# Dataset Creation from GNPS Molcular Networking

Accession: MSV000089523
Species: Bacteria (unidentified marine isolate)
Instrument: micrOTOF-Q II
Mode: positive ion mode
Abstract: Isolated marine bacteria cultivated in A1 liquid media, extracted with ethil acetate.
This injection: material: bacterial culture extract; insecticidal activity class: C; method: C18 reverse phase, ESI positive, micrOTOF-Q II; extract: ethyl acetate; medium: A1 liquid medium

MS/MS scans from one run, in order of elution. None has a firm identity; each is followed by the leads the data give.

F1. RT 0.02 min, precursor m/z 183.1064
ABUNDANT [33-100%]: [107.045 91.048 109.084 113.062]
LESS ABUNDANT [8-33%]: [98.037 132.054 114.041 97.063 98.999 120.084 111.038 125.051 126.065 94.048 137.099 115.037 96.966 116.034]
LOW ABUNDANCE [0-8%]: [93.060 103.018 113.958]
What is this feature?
Mass differences fit CH2O2 to 137.099.

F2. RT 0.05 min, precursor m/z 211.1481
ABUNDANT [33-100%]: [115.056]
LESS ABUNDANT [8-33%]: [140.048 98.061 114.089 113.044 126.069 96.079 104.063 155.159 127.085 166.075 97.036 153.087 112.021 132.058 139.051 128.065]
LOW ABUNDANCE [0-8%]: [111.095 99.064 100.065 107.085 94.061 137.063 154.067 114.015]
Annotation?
Fragments with one fitting formula: 107.085 C8H11+.

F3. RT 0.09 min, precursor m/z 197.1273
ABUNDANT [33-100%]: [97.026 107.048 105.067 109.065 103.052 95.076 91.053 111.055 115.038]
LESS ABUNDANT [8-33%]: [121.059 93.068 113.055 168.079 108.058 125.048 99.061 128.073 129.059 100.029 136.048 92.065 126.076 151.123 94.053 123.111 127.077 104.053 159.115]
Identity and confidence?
Fragments with one fitting formula: 151.123 C9H15N2+, 111.055 C5H7N2O+, 109.065 C7H9O+.

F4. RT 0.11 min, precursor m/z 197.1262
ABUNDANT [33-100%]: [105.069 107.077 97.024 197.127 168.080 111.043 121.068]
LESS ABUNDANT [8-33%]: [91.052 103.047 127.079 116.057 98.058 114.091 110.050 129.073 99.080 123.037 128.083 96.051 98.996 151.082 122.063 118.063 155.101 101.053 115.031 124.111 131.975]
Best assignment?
Mass differences fit C2H6O to 151.082.

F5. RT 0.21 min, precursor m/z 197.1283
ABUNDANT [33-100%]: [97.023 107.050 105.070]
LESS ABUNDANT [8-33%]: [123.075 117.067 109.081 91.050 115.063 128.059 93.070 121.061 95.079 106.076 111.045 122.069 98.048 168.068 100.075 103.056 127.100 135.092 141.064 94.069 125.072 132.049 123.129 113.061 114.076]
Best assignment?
Mass differences fit C4H8 to 141.064. Fragments with one fitting formula: 111.045 C6H7O2+, 107.050 C7H7O+, 105.070 C8H9+, 93.070 C7H9+.

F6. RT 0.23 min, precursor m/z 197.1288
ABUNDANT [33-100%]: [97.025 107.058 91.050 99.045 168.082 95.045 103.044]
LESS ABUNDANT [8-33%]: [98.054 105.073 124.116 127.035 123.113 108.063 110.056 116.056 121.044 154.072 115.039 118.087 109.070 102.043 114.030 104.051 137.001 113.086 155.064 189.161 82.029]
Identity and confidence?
Fragments with one fitting formula: 118.087 C5H12NO2+, 82.029 C4H4NO+.

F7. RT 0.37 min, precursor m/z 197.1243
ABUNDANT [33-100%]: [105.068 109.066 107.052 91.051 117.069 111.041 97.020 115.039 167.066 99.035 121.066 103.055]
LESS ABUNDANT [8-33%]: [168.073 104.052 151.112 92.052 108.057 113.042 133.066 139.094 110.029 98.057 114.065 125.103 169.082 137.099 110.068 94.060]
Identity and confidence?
Not annotated.

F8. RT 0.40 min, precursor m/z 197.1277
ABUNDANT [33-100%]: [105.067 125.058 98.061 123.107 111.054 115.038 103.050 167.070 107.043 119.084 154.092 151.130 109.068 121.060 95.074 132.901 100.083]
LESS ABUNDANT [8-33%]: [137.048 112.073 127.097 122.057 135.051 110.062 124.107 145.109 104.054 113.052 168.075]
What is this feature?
Fragments with one fitting formula: 98.061 C5H8NO+.

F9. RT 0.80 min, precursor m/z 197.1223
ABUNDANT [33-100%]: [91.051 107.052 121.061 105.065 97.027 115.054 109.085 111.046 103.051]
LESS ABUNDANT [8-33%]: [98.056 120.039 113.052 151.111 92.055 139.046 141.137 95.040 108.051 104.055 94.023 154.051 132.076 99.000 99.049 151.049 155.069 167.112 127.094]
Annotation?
No confident match or formula.

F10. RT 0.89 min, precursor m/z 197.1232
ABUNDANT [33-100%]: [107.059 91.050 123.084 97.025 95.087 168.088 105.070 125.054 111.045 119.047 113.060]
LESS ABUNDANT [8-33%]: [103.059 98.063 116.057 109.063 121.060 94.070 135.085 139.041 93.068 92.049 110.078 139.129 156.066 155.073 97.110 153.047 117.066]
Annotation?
Unassigned.

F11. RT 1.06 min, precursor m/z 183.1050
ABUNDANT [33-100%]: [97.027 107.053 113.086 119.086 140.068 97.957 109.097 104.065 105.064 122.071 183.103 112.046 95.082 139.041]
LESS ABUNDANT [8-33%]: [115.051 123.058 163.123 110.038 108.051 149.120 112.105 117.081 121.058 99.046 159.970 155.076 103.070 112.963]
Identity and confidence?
No confident match or formula.

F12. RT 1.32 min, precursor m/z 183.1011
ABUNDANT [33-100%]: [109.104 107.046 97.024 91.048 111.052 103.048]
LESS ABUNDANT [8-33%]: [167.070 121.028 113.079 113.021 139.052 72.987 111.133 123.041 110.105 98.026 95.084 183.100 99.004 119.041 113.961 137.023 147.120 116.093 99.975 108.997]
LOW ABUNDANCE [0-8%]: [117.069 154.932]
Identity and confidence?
Ion formula probably C10H15O3+. A better scan would help confirm this. Much of the strong signal is not assigned to this ion.

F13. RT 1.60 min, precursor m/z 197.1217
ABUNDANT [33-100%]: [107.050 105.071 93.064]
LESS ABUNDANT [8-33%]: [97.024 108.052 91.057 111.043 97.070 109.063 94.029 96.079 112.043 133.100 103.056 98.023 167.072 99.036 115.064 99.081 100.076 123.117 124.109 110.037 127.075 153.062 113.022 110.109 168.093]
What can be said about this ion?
Fragments with one fitting formula: 123.117 C9H15+.

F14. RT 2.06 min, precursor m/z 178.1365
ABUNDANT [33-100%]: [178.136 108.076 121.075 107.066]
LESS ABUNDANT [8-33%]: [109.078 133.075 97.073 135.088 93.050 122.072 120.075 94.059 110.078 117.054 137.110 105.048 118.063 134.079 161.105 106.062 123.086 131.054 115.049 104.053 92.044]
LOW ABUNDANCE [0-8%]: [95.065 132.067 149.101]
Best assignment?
Mass differences fit C4H8 to 122.072.

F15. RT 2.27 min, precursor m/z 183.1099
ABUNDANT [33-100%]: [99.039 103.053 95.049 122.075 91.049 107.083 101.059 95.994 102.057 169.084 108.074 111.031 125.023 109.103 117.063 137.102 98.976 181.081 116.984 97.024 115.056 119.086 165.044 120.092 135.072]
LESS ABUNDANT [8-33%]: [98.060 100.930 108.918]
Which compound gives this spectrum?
Unassigned.

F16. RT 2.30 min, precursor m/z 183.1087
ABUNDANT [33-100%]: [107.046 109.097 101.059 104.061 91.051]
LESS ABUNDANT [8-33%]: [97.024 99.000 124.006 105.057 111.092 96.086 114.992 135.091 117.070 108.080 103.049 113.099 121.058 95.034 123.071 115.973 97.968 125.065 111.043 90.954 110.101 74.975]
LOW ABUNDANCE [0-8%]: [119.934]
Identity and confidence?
Fragments with one fitting formula: 108.080 C7H10N+, 103.049 C3H7N2O2+.

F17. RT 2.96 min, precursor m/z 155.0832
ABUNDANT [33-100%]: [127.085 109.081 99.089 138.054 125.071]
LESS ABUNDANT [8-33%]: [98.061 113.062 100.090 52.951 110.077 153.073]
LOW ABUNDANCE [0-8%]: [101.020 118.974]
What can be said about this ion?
Ion formula probably C7H11N2O2+. A better scan would help confirm this.

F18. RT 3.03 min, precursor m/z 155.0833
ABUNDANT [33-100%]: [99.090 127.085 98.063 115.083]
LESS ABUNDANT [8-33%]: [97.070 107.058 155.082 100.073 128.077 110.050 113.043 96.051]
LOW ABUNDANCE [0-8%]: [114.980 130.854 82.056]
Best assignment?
Ion formula probably C7H11N2O2+. A better scan would help confirm this. Much of the strong signal is not assigned to this ion.

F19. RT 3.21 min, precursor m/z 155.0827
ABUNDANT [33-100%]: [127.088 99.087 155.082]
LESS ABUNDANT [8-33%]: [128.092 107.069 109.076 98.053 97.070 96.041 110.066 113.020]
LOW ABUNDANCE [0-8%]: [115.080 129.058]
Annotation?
Ion formula probably C7H11N2O2+. Much of the strong signal is not assigned to this ion.
